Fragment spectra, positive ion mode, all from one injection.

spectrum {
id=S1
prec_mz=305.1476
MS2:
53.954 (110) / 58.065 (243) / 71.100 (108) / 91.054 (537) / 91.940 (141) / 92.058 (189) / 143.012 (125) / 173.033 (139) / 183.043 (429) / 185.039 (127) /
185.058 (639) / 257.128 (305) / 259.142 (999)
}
Losses from the precursor: CH2O2 to 259.142. Low-mass fragments fit 91.054 C7H7+, 58.065 C3H8N+. Possible markers: 91.054 (benzyl or tropylium). No formula scored well. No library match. Eluted at 481 s. CE 50.

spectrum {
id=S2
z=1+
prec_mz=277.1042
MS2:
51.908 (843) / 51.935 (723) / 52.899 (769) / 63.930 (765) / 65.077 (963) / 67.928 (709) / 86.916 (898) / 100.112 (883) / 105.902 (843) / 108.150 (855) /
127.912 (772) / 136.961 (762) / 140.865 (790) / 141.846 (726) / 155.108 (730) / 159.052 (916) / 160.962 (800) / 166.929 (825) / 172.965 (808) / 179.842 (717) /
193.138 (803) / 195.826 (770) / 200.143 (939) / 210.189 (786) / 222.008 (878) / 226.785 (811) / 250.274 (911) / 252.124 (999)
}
Tentative composition C10H22KO6+. This ion alone may not settle the call. Some main peaks are unassigned, so the spectrum may be mixed. Eluted at 482 s. CE 50.

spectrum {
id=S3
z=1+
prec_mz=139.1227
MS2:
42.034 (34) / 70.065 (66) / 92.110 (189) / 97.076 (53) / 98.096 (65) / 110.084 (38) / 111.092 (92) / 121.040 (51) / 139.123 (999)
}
The ion is C8H15N2+. Eluted at 483 s. CE 50.
Peaks: 42.034 C2H4N+ (loss of C6H11N); 70.065 C4H8N+ (loss of C4H7N); 97.076 C5H9N2+ (loss of C3H6); 98.096 C6H12N+ (loss of C2H3N); 111.092 C6H11N2+ (loss of C2H4); 139.123 C8H15N2+ precursor

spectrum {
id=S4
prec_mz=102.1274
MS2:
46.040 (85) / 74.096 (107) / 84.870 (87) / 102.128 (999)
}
[M+H]+ of C6H15N; best candidate, uncertain: Triethylamine, CCN(CC)CC. Eluted at 483 s. CE 50.

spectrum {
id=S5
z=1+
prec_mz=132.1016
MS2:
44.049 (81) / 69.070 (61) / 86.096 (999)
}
[M+H]+ of C6H13NO2; probably Leucine, CC(C)CC(N)C(=O)O or a near isomer. Likely class: Carboxylic acids and derivatives. Eluted at 484 s. CE 50.
Chance of each structure for C6H13NO2 [M+H]+: Leucine, CC(C)CC(N)C(=O)O: 82%; other: 18%
Peaks: 44.049 C2H6N+ (loss of C4H8O2); 69.070 C5H9+ (loss of CH5NO2); 86.096 C5H12N+ (loss of CH2O2)

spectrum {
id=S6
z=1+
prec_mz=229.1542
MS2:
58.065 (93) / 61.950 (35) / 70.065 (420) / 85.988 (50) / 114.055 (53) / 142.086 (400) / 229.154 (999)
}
[M]+ of C11H21N2O3; best candidate, uncertain: Tmap, CC(C(=O)N1CCCC1C(=O)[O-])[N+](C)(C)C. Likely class: Carboxylic acids and derivatives. Eluted at 484 s. CE 50.
Chance of each structure for C11H20N2O3 [M]+: Tmap, CC(C(=O)N1CCCC1C(=O)[O-])[N+](C)(C)C: 68%; other: 32%
Peaks: 58.065 C3H8N+ (loss of C8H13NO3); 70.065 C4H8N+ (loss of C7H13NO3); 114.055 C5H8NO2+ (loss of C6H13NO); 142.086 C7H12NO2+ (loss of C4H9NO); 229.154 C11H21N2O3+ precursor

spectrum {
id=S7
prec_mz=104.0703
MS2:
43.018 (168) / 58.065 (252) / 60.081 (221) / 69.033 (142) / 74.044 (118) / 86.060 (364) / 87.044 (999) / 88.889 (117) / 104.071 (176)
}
[M+H]+ of C4H9NO2, probably gamma-Aminobutyric acid, NCCCC(=O)O. Eluted at 484 s. CE 50.
Chance of each structure for C4H9NO2 [M+H]+: gamma-Aminobutyric acid, NCCCC(=O)O: 72%; other: 28%
Peaks: 43.018 C2H3O+ (loss of C2H7NO); 58.065 C3H8N+ (loss of CH2O2); 60.081 C3H10N+ (loss of CO2); 69.033 C4H5O+ (loss of H2O + NH3); 86.060 C4H8NO+ (loss of H2O); 87.044 C4H7O2+ (loss of NH3); 104.071 C4H10NO2+ precursor

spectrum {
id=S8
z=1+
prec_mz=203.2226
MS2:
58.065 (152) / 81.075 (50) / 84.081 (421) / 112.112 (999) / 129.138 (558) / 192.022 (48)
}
Spermine, NCCCNCCCCNCCCN; C10H26N4, [M+H]+. No standard was run. Likely class: Organonitrogen compounds. Eluted at 485 s. CE 50.
Chance of each structure for C10H26N4 [M+H]+: Spermine, NCCCNCCCCNCCCN: 92%; other: 8%
Peaks: 58.065 C3H8N+ (loss of C7H19N3); 84.081 C5H10N+ (loss of C5H17N3); 129.138 C7H17N2+ (piece *CCCCNCCCN)

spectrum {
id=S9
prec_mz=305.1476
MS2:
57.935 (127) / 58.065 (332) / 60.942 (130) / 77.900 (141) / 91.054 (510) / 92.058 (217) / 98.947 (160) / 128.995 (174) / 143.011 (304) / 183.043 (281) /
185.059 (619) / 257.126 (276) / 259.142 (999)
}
Losses from the precursor: CH2O2 to 259.142. Low-mass fragments fit 91.054 C7H7+, 58.065 C3H8N+. Possible markers: 91.054 (benzyl or tropylium). No formula scored well. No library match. Eluted at 486 s. CE 50.

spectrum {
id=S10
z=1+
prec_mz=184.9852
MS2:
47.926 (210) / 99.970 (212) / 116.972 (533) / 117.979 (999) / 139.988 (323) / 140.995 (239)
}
Reads as inorganic or metal-containing ion. Eluted at 486 s. CE 50.

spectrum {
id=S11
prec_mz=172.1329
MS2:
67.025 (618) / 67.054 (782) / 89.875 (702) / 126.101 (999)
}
The ion is C9H18NO2+. Some main peaks are unassigned, so the spectrum may be mixed. The spectrum may be mixed. Eluted at 486 s. CE 50.

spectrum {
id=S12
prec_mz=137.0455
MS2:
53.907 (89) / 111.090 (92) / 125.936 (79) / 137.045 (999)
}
Tentative composition C5H5N4O+. A better scan would help confirm this. Eluted at 486 s. CE 50.

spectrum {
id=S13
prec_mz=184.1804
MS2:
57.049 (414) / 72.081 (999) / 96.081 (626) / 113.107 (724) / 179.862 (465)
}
Ion C10H22N3+, likely [M+H]+ of C10H21N3; structure open. Eluted at 487 s. CE 50.
Chance of each structure for C10H21N3 [M+H]+: N'-(3,4,5,6-tetrahydro-2H-azepin-7-yl)butane-1,4-diamine, NCCCCNC1=NCCCCC1: 10%; 4-hydrazinylidene-3-methylidene-N-propan-2-ylhexan-1-amine, C=C(CCNC(C)C)C(CC)=NN: 3%; other: 87%
Peaks: 72.081 C4H10N+ (loss of C6H12N2); 96.081 C6H10N+ (loss of C4H12N2); 113.107 C6H13N2+ (loss of C4H9N)

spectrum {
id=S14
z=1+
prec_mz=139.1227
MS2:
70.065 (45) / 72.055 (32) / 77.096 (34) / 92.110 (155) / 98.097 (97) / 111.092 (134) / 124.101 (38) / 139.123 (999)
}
The ion is C8H15N2+. Eluted at 488 s. CE 50.
Peaks: 70.065 C4H8N+ (loss of C4H7N); 98.097 C6H12N+ (loss of C2H3N); 111.092 C6H11N2+ (loss of C2H4); 139.123 C8H15N2+ precursor

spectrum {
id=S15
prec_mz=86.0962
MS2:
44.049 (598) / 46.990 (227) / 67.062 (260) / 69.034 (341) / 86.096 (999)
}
Tentative composition C5H12N+. May be an in-source fragment. Eluted at 488 s. CE 50.

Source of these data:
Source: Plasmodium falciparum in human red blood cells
Acquired on: Thermo Orbitrap Exploris 240
Run details: strain: PfD7-GFP; health: infected; time: 12 h; material: red blood cells; treatment: vehicle (DMSO); chromatography: HILIC; Atlantis Premier BEH Z-HILIC (100 x 2.1mm, 1.7um)
Data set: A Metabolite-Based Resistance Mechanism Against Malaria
